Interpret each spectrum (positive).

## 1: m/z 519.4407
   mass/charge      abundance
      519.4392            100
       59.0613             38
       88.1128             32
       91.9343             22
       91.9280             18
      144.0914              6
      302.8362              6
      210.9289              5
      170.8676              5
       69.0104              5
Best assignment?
Ion formula C31H60NaO4+; adduct and structure open. This ion alone may not settle the call. Much of the strong signal is not assigned to this ion. Retention time: 475 s.

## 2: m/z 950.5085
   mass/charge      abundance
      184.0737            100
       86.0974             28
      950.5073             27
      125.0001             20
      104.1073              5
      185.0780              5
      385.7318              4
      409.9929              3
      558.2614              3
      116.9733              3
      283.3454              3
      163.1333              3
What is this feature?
Fragments with one fitting formula: 104.1073 C5H14NO+, 86.0974 C5H12N+. Formula: undetermined. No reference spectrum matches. Retention time: 477 s.

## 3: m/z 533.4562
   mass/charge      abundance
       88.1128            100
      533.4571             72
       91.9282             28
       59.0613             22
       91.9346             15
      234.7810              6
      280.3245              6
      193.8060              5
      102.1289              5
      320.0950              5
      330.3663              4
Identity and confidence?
Ion formula C32H62NaO4+; adduct and structure open. This ion alone may not settle the call. Much of the strong signal is not assigned to this ion. Retention time: 479 s.

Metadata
Species: Homo sapiens
Acquired on: Q-Exactive
Preparation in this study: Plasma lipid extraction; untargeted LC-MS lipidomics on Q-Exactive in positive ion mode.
Method: positive mode LC-MS, Q-Exactive
Material: plasma
Clinical group: early-stage lung cancer
Data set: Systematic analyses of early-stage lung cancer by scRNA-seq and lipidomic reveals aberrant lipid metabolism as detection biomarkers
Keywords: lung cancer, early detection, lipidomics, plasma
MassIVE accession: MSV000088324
